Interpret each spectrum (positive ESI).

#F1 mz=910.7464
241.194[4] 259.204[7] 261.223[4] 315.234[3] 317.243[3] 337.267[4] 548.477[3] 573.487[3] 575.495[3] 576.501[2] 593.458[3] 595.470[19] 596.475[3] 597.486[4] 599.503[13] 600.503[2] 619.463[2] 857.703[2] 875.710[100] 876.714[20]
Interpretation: Ion formula probably C57H100NO7+. RT = 53.5 min.
Peak assignments: 259.204 C18H27O+ | 595.470 C39H63O4+ | 599.503 C39H67O4+ | 875.710 C57H95O6+ (loss of H2O + NH3)

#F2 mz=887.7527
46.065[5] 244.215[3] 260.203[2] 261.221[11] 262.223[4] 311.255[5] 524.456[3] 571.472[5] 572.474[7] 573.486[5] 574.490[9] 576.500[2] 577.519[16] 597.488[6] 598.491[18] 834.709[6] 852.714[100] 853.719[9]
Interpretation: Mass differences fit H2O + NH3 to 852.714. Fragments with one fitting formula: 46.065 C2H8N+. RT = 53.5 min

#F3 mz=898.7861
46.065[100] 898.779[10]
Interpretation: Ion formula probably C57H104NO6+. (p = 0.55). RT = 53.5 min

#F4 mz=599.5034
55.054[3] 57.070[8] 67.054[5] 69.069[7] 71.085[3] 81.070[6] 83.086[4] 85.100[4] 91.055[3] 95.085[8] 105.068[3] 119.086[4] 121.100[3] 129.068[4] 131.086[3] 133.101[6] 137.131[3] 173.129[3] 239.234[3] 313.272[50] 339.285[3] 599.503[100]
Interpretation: Ion formula probably C39H67O4+. This scan alone may not settle the call. (p = 0.77). RT = 53.7 min.
Peak assignments: 55.054 C4H7+ | 57.070 C4H9+ | 67.054 C5H7+ | 69.069 C5H9+ | 71.085 C5H11+ | 81.070 C6H9+ | 83.086 C6H11+ | 85.100 C6H13+ | 91.055 C7H7+ | 95.085 C7H11+ | 119.086 C9H11+ | 131.086 C10H11+ | 133.101 C10H13+ | 313.272 C19H37O3+ | 599.503 precursor

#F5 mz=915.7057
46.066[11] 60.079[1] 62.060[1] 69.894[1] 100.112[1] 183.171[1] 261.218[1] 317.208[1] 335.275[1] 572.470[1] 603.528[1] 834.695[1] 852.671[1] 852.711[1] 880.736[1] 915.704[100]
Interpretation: Ion formula probably C57H96NaO7+. RT = 53.8 min

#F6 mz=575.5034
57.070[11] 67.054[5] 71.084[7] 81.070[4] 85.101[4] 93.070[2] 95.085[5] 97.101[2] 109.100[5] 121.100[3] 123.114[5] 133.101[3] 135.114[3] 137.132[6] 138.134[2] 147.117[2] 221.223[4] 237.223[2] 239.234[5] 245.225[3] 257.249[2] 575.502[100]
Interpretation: Ion formula probably C37H67O4+. (p = 0.82). RT = 54.0 min.
Peak assignments: 57.070 C4H9+ | 67.054 C5H7+ | 81.070 C6H9+ | 85.101 C6H13+ | 93.070 C7H9+ | 95.085 C7H11+ | 97.101 C7H13+ | 109.100 C8H13+ | 121.100 C9H13+ | 133.101 C10H13+ | 137.132 C10H17+ | 147.117 C11H15+ | 245.225 C18H29+ | 575.502 precursor

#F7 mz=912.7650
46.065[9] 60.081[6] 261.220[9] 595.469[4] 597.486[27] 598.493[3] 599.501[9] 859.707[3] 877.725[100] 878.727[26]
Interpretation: Ion formula probably C57H102NO7+. Class: Glycerolipids. (p = 0.78). RT = 54.1 min.
Peak assignments: 261.220 C18H29O+ | 597.486 C39H65O4+ | 599.501 C39H67O4+ | 877.725 C57H97O6+ (loss of H2O + NH3)

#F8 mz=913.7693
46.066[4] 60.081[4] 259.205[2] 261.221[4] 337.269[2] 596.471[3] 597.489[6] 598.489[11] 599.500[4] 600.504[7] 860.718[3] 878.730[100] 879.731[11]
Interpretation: Ion formula probably C57H102NO7+. RT = 54.2 min

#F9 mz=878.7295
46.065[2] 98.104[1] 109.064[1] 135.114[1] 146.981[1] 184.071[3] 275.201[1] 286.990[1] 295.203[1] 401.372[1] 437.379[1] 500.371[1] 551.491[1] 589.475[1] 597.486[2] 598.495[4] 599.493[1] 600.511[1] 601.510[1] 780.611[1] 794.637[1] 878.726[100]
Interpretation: Fragments with one fitting formula: 46.065 C2H8N+. RT = 54.3 min

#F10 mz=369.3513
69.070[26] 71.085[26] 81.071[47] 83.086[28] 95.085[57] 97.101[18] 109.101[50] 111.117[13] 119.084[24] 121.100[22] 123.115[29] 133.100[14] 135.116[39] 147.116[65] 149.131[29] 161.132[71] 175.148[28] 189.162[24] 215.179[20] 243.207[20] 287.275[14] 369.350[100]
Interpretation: Tentatively 5-beta-cholestan-3-beta,6-beta-diol, CC(C)CCCC(C)C1CCC2C3CC(O)C4CC(O)CCC4(C)C3CCC12C or a related isomer (C27H48O2, [M+H-2H2O]+). Class: Steroids and steroid derivatives. (p = 0.67). RT = 54.3 min.
Structure candidates, most likely first: Cholesterol, CC(C)CCCC(C)C1CCC2C3CC=C4CC(O)CCC4(C)C3CCC12C as [M+H-H2O]+, p=0.30 | 5-beta-cholestan-3-beta,6-beta-diol, CC(C)CCCC(C)C1CCC2C3CC(O)C4CC(O)CCC4(C)C3CCC12C as [M+H-2H2O]+, p=0.05 | something else, p=0.65
Peak assignments: 69.070 C5H9+ | 71.085 C5H11+ | 81.071 C6H9+ | 83.086 C6H11+ | 95.085 C7H11+ | 97.101 C7H13+ | 109.101 C8H13+ | 111.117 C8H15+ | 121.100 C9H13+ | 133.100 C10H13+ | 135.116 C10H15+ | 147.116 C11H15+ | 149.131 C11H17+ | 161.132 C12H17+ | 175.148 C13H19+ (loss of C14H26) | 215.179 C16H23+ (loss of C11H22) | 369.350 precursor

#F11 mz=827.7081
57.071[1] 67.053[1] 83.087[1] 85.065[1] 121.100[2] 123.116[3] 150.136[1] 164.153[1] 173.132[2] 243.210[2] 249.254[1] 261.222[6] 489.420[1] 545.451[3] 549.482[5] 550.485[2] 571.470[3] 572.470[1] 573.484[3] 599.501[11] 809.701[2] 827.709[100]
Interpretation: Fragments with one fitting formula: 173.132 C13H17+, 123.116 C9H15+, 121.100 C9H13+, 85.065 C5H9O+. RT = 54.7 min

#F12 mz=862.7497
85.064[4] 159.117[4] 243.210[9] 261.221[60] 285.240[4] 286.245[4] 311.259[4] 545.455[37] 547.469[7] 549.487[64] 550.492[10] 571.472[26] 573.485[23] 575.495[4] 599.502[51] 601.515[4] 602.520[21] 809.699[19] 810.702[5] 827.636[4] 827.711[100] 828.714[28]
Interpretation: C53H100NO7+; most likely C53H96O7 as [M+NH4]+. No structure assigned. Class: Glycerolipids. (p = 0.92). RT = 54.7 min.
Peak assignments: 243.210 C18H27+ | 261.221 C18H29O+ | 311.259 C19H35O3+ | 545.455 C35H61O4+ | 547.469 C35H63O4+ | 549.487 C35H65O4+ | 573.485 C37H65O4+ | 809.699 C53H93O5+ (loss of 2 H2O + NH3) | 827.711 C53H95O6+ (loss of H2O + NH3)

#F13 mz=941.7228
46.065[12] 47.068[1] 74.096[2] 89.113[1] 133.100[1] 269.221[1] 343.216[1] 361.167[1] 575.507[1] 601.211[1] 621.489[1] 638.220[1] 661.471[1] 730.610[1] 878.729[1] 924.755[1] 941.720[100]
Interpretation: Fragments with one fitting formula: 133.100 C10H13+, 74.096 C4H12N+, 46.065 C2H8N+. RT = 54.8 min

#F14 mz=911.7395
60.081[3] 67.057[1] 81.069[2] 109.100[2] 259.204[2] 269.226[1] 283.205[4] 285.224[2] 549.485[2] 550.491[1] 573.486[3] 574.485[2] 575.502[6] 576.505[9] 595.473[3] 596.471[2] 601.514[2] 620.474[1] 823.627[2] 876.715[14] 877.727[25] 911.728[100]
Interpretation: Fragments with one fitting formula: 109.100 C8H13+, 81.069 C6H9+, 60.081 C3H10N+. RT = 54.8 min

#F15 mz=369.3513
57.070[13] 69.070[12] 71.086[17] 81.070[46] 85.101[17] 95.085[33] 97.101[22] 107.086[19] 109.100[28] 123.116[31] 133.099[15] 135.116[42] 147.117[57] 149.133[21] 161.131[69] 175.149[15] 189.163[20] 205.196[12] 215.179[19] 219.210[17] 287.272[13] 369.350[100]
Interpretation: Tentatively 5-beta-cholestan-3-beta,6-beta-diol, CC(C)CCCC(C)C1CCC2C3CC(O)C4CC(O)CCC4(C)C3CCC12C or a related isomer (C27H48O2, [M+H-2H2O]+). Class: Steroids and steroid derivatives. (p = 0.66). RT = 54.8 min.
Structure candidates, most likely first: Cholesterol, CC(C)CCCC(C)C1CCC2C3CC=C4CC(O)CCC4(C)C3CCC12C as [M+H-H2O]+, p=0.30 | 5-beta-cholestan-3-beta,6-beta-diol, CC(C)CCCC(C)C1CCC2C3CC(O)C4CC(O)CCC4(C)C3CCC12C as [M+H-2H2O]+, p=0.05 | something else, p=0.65
Peak assignments: 57.070 C4H9+ | 69.070 C5H9+ | 71.086 C5H11+ | 81.070 C6H9+ | 85.101 C6H13+ | 95.085 C7H11+ | 97.101 C7H13+ | 107.086 C8H11+ | 109.100 C8H13+ | 123.116 C9H15+ | 135.116 C10H15+ | 147.117 C11H15+ | 149.133 C11H17+ | 161.131 C12H17+ | 189.163 C14H21+ (loss of C13H24) | 215.179 C16H23+ (loss of C11H22) | 219.210 C16H27+ (loss of C11H18) | 287.272 C21H35+ (loss of C6H10) | 369.350 precursor

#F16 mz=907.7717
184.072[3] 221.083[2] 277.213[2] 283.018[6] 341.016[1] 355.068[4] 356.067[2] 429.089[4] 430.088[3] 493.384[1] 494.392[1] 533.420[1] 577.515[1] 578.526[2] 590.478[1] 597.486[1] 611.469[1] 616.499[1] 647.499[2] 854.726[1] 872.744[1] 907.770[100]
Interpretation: Unassigned. RT = 55.0 min

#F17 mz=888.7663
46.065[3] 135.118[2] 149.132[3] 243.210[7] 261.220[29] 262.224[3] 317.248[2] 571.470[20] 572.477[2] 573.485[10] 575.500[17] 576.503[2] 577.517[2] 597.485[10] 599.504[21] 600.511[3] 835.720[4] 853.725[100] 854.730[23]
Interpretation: C55H102NO7+; most likely C55H98O7 as [M+NH4]+. No structure assigned. Class: Glycerolipids. (p = 0.96). RT = 55.3 min.
Peak assignments: 243.210 C18H27+ | 261.220 C18H29O+ | 571.470 C37H63O4+ | 573.485 C37H65O4+ | 575.500 C37H67O4+ | 599.504 C39H67O4+ | 853.725 C55H97O6+ (loss of H2O + NH3)

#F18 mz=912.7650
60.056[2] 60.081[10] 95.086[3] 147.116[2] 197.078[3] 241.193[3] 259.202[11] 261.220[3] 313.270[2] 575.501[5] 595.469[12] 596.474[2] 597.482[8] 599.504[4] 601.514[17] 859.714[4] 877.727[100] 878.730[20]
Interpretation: Ion formula probably C57H102NO7+. RT = 55.3 min.
Peak assignments: 575.501 C37H67O4+ | 595.469 C39H63O4+ | 859.714 C57H95O5+ (loss of 2 H2O + NH3) | 877.727 C57H97O6+ (loss of H2O + NH3)

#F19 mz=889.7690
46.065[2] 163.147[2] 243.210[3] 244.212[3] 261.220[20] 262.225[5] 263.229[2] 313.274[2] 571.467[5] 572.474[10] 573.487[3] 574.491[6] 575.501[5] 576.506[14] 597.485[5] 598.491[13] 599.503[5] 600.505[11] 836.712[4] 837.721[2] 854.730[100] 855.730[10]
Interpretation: Ion formula probably C55H102NO7+. RT = 55.3 min

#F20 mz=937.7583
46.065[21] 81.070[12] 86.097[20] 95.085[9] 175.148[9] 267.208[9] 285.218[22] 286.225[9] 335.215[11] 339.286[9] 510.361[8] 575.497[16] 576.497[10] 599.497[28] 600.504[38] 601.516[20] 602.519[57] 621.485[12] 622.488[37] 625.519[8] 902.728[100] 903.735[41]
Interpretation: Fragments with one fitting formula: 95.085 C7H11+, 86.097 C5H12N+, 81.070 C6H9+, 46.065 C2H8N+. RT = 55.6 min

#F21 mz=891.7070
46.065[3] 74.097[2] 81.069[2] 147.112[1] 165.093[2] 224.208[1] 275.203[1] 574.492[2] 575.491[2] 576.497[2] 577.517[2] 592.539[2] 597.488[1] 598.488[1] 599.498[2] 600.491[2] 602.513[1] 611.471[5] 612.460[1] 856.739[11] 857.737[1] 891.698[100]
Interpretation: Fragments with one fitting formula: 81.069 C6H9+, 74.097 C4H12N+, 46.065 C2H8N+. RT = 55.6 min

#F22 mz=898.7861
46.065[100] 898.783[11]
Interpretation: Ion formula probably C57H104NO6+. (p = 0.68). RT = 55.6 min

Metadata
Organism or sample type: Homo sapiens
Instrument: 6545 Q-TOF LC/MS
Data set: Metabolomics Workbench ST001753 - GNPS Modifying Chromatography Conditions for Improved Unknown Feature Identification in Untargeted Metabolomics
Keywords: GNPS
